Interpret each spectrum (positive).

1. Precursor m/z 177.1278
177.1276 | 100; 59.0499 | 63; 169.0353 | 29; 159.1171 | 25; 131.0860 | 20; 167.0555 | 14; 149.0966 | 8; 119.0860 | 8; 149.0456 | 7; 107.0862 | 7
C12H17O+; most likely C12H16O as [M+H]+. No structure assigned. It comes off at 15 s.
Annotated peaks: m/z 59.0499 C3H7O+; m/z 107.0862 C8H11+; m/z 119.0860 C9H11+; m/z 131.0860 C10H11+; m/z 149.0966 C10H13O+; m/z 159.1171 C12H15+; m/z 177.1276 C12H17O+ (precursor)

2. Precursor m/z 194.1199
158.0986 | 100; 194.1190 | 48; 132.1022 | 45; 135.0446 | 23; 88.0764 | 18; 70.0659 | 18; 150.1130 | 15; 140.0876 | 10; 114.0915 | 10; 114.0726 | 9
Neutral losses: 2 H2O to 158.0986, 3 H2O to 140.0876. Small ions: 132.1022 C6H14NO2+, 88.0764 C4H10NO+. It comes off at 55 s.

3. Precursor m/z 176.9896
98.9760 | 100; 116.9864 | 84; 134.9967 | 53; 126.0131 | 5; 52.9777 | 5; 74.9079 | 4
Likely inorganic or metal-containing ion. It comes off at 63 s.

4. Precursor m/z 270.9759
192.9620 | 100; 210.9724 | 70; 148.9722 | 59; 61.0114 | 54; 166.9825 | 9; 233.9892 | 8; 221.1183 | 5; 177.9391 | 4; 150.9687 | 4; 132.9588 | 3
Likely inorganic or metal-containing ion. It comes off at 68 s.

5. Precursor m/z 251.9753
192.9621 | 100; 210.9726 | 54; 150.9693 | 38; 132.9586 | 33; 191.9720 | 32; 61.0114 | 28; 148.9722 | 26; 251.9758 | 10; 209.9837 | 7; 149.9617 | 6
Likely inorganic or metal-containing ion. It comes off at 74 s.

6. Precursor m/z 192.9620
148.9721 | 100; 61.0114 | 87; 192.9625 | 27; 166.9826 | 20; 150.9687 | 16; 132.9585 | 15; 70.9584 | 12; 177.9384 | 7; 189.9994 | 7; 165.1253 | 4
Likely inorganic or metal-containing ion. It comes off at 98 s.

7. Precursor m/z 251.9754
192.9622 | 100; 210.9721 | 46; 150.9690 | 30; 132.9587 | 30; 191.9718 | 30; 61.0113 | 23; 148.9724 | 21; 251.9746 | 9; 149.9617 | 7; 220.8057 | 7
Likely inorganic or metal-containing ion. It comes off at 116 s.

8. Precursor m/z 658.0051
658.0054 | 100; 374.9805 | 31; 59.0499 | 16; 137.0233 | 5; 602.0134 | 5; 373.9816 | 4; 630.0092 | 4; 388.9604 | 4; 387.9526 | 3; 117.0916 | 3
Small ions: 117.0916 C6H13O2+. It comes off at 465 s.

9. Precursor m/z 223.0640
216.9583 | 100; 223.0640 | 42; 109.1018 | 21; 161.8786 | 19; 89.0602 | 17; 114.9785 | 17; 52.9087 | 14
Small ions: 89.0602 C4H9O2+. Commonly read as 89.0602 (polyethylene glycol unit), though other structures fit. It comes off at 469 s.

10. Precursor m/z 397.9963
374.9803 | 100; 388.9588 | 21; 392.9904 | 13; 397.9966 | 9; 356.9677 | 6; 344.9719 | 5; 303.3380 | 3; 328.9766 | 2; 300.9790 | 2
Likely inorganic or metal-containing ion. It comes off at 470 s.

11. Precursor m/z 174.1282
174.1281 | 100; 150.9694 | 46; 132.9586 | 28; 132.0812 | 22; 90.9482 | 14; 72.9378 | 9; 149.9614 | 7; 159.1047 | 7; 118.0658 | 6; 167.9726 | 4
The ion is C12H16N+. It comes off at 489 s.

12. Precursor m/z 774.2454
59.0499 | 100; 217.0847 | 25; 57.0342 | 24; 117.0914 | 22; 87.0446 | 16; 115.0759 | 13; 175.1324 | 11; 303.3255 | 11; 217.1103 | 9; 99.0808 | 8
Small ions: 117.0914 C6H13O2+, 115.0759 C6H11O2+, 99.0808 C6H11O+, 87.0446 C4H7O2+, 57.0342 C3H5O+. It comes off at 513 s.

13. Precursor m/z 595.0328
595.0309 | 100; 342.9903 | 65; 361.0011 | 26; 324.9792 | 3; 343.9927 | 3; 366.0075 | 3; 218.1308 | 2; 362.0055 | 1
Formula candidates: C14H21N4O18P2+ (score 0.14, explains 97%). It comes off at 514 s.

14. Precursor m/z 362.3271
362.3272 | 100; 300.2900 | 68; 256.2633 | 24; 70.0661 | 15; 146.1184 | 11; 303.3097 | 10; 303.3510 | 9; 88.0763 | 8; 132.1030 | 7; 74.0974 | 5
Tentatively CCCCCCCCCCCCN(CCOCCO)CCOCCO or a related isomer (C20H43NO4, [M+H]+). Likely class: Organonitrogen compounds. It comes off at 523 s.
Structure candidates for C20H43NO4 [M+H]+, most likely first: CCCCCCCCCCCCN(CCOCCO)CCOCCO (0.62); not listed (0.38)
Annotated peaks: m/z 70.0661 C4H8N+; m/z 74.0974 C4H12N+; m/z 88.0763 C4H10NO+; m/z 132.1030 C6H14NO2+; m/z 146.1184 C7H16NO2+; m/z 300.2900 C18H38NO2+; m/z 362.3272 C20H44NO4+ (precursor)

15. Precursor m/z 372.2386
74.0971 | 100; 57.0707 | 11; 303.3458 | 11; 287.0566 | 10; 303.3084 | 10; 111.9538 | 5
Small ions: 74.0971 C4H12N+. Formula candidates: C19H34NO6+ (score 0.28, explains 40%). It comes off at 532 s.

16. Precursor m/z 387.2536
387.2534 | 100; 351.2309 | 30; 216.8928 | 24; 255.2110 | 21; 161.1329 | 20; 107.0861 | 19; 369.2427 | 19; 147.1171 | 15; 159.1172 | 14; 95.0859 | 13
[M+H]+ of C24H34O4; best candidate, uncertain: Bufalin, CC12CCC(O)CC1CCC1C2CCC2(C)C(c3ccc(=O)oc3)CCC12O. Likely class: Steroids and steroid derivatives. It comes off at 575 s.
Structure candidates for C24H34O4 [M+H]+, most likely first: Bufalin, CC12CCC(O)CC1CCC1C2CCC2(C)C(c3ccc(=O)oc3)CCC12O (0.68); not listed (0.32)
Annotated peaks: m/z 95.0859 C7H11+; m/z 107.0861 C8H11+; m/z 147.1171 C11H15+; m/z 159.1172 C12H15+; m/z 161.1329 C12H17+; m/z 255.2110 C19H27+; m/z 387.2534 C24H35O4+ (precursor)

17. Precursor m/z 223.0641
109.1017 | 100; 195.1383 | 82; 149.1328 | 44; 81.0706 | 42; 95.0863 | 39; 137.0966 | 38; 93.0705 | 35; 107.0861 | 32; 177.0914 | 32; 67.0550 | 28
Small ions: 107.0861 C8H11+, 95.0863 C7H11+, 93.0705 C7H9+, 81.0706 C6H9+. It comes off at 601 s.

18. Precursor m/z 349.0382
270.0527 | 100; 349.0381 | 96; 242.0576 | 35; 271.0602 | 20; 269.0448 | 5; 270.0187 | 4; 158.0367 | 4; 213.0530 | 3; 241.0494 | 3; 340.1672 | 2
Best ion formula, uncertain: C16H13O7S+. It comes off at 604 s.
Structure candidates for C16H12O7S [M+H]+, most likely first: CS(=O)(=O)Oc1ccc(-c2coc3cc(O)cc(O)c3c2=O)cc1 (0.17); CS(=O)(=O)Oc1cc(O)c2c(=O)c(-c3ccc(O)cc3)coc2c1 (in silico) (0.08); CS(=O)(=O)Oc1cc(O)c2c(=O)cc(-c3ccc(O)cc3)oc2c1 (0.08); not listed (0.67)
Annotated peaks: m/z 242.0576 C14H10O4+•; m/z 269.0448 C15H9O5+; m/z 270.0527 C15H10O5+•; m/z 271.0602 C15H11O5+; m/z 349.0381 C16H13O7S+ (precursor)

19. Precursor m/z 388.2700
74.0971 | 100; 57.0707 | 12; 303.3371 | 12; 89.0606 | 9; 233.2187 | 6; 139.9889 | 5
Best ion formula, uncertain: C20H38NO6+. It comes off at 623 s.
Annotated peaks: m/z 57.0707 C4H9+; m/z 74.0971 C4H12N+; m/z 89.0606 C4H9O2+

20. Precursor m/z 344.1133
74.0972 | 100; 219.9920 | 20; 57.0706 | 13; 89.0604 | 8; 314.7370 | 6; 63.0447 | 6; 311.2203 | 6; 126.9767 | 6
Formula candidates: C18H18NO6+ (score 0.79, explains 50%). If right, neutral C18H17NO6, [M+H]+. Under C18H18NO6+: fragments: 89.0604 C4H9O2+, 63.0447 C2H7O2+, 57.0706 C4H9+. It comes off at 624 s.

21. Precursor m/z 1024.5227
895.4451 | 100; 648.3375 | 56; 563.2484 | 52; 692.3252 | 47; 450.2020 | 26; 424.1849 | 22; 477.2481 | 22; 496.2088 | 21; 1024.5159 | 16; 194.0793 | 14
Likely C=C1C(=O)NC(C)C(=O)N(C)C(C)C(=O)NC(C(OC(=O)C(NC(=O)CC)C(O)C(C)C)C(C)C)C(=O)N(C)C(C(C)OC)C(=O)OC(C(C)C)C(NC(C)=O)C(=O)OC(Cc2ccccc2)C(=O)N1C or a close isomer (C49H75N7O15, [M+Na]+). Another ion of the same compound would help confirm this. It comes off at 626 s.
Annotated peaks: m/z 895.4451 C43H64N6NaO13+; m/z 1024.5159 C49H75N7NaO15+ (precursor)

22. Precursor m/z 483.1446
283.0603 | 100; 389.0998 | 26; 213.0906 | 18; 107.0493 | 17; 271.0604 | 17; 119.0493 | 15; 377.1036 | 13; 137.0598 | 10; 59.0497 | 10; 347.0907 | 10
Small ions: 119.0493 C8H7O+, 107.0493 C7H7O+, 59.0497 C3H7O+. It comes off at 628 s.

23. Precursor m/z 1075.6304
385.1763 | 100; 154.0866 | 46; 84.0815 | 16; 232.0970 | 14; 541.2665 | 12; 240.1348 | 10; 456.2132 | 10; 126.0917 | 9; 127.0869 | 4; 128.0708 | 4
Tentatively C=C1C(=O)NC(C)C(=O)N(C)C(C)C(=O)NC(C(OC(=O)C(NC(=O)CC)C(OC(C)(C)C)C(C)C)C(C)C)C(=O)N(C)C(C(C)OC)C(=O)OC(C(C)C)C(NC(C)=O)C(=O)OC(Cc2ccccc2)C(=O)N1C or a related isomer (C53H83N7O15, [M+NH4]+). Likely class: Peptidomimetics. It comes off at 628 s.
Structure candidates for C53H83N7O15 [M+NH4]+, most likely first: C=C1C(=O)NC(C)C(=O)N(C)C(C)C(=O)NC(C(OC(=O)C(NC(=O)CC)C(OC(C)(C)C)C(C)C)C(C)C)C(=O)N(C)C(C(C)OC)C(=O)OC(C(C)C)C(NC(C)=O)C(=O)OC(Cc2ccccc2)C(=O)N1C (0.22); not listed (0.78)
Annotated peaks: m/z 84.0815 C5H10N+; m/z 126.0917 C7H12NO+; m/z 127.0869 C6H11N2O+; m/z 154.0866 C8H12NO2+; m/z 232.0970 C13H14NO3+; m/z 240.1348 C11H18N3O3+

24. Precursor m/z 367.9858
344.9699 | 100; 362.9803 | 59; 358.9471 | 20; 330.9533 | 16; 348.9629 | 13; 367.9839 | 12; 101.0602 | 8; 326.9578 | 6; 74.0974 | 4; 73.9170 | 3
Likely inorganic or metal-containing ion. It comes off at 628 s.

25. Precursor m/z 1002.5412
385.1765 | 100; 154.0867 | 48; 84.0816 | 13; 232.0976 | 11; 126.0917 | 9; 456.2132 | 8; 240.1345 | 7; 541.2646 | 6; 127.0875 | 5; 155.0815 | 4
Likely C=C1C(=O)NC(C)C(=O)N(C)C(C)C(=O)NC(C(OC(=O)C(NC(=O)CC)C(O)C(C)C)C(C)C)C(=O)N(C)C(C(C)OC)C(=O)OC(C(C)C)C(NC(C)=O)C(=O)OC(Cc2ccccc2)C(=O)N1C or a close isomer (C49H75N7O15, [M+H]+). It comes off at 629 s.
Structure candidates for C49H75N7O15 [M+H]+, most likely first: C=C1C(=O)NC(C)C(=O)N(C)C(C)C(=O)NC(C(OC(=O)C(NC(=O)CC)C(O)C(C)C)C(C)C)C(=O)N(C)C(C(C)OC)C(=O)OC(C(C)C)C(NC(C)=O)C(=O)OC(Cc2ccccc2)C(=O)N1C (0.46); C=C(C(=O)NC(C)C(=O)N(C)C(C)C(=O)NC(C(=O)N(C)C(C(=O)O)C(C)OC)C(OC(=O)C(NC(=O)CC)C(O)C(C)C)C(C)C)N(C)C(=O)C(Cc1ccccc1)OC(=O)C(=CC(C)C)NC(C)=O (0.03); not listed (0.51)
Annotated peaks: m/z 84.0816 C5H10N+; m/z 126.0917 C7H12NO+; m/z 127.0875 C6H11N2O+; m/z 154.0867 C8H12NO2+; m/z 232.0976 C13H14NO3+; m/z 240.1345 C11H18N3O3+; m/z 385.1765 C21H25N2O5+

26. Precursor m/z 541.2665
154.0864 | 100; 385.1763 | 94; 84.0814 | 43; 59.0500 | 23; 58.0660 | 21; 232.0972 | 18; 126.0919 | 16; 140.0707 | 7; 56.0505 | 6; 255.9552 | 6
Small ions: 154.0864 C8H12NO2+, 126.0919 C7H12NO+, 84.0814 C5H10N+. Commonly read as 84.0814 (lysine or pipecolate immonium), though other structures fit. It comes off at 630 s.

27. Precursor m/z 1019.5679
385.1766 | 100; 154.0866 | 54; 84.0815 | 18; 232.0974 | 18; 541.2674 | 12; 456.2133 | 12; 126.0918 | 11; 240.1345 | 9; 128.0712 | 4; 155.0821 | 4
Likely C=C1C(=O)NC(C)C(=O)N(C)C(C)C(=O)NC(C(OC(=O)C(NC(=O)CC)C(O)C(C)C)C(C)C)C(=O)N(C)C(C(C)OC)C(=O)OC(C(C)C)C(NC(C)=O)C(=O)OC(Cc2ccccc2)C(=O)N1C or a close isomer (C49H75N7O15, [M+NH4]+). It comes off at 631 s.
Structure candidates for C49H75N7O15 [M+NH4]+, most likely first: C=C1C(=O)NC(C)C(=O)N(C)C(C)C(=O)NC(C(OC(=O)C(NC(=O)CC)C(O)C(C)C)C(C)C)C(=O)N(C)C(C(C)OC)C(=O)OC(C(C)C)C(NC(C)=O)C(=O)OC(Cc2ccccc2)C(=O)N1C (0.20); not listed (0.80)
Annotated peaks: m/z 84.0815 C5H10N+; m/z 126.0918 C7H12NO+; m/z 128.0712 C6H10NO2+; m/z 154.0866 C8H12NO2+; m/z 232.0974 C13H14NO3+; m/z 240.1345 C11H18N3O3+; m/z 385.1766 C21H25N2O5+

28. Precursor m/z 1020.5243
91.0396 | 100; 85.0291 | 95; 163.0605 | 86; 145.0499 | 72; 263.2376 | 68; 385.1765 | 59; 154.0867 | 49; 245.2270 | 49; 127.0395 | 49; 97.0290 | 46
Small ions: 163.0605 C6H11O5+, 154.0867 C8H12NO2+, 145.0499 C6H9O4+, 127.0395 C6H7O3+, 97.0290 C5H5O2+, 91.0396 C3H7O3+, 85.0291 C4H5O2+. Commonly read as 163.0605 (hexose oxonium), though other structures fit. It comes off at 633 s.

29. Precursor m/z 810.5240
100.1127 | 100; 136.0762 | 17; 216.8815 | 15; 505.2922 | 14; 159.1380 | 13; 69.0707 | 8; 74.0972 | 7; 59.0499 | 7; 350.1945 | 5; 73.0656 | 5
Small ions: 136.0762 C8H10NO+, 100.1127 C6H14N+, 74.0972 C4H12N+. Commonly read as 136.0762 (tyrosine immonium), though other structures fit. It comes off at 638 s.

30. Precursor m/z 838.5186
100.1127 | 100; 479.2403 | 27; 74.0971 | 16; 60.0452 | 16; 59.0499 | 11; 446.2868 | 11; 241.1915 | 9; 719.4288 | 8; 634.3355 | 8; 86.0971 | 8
Small ions: 100.1127 C6H14N+, 86.0971 C5H12N+, 74.0971 C4H12N+. It comes off at 642 s.

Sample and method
Acquired on: Q Exactive HF
Sample metadata: run type: standard; material: PAINS compound standards
Study: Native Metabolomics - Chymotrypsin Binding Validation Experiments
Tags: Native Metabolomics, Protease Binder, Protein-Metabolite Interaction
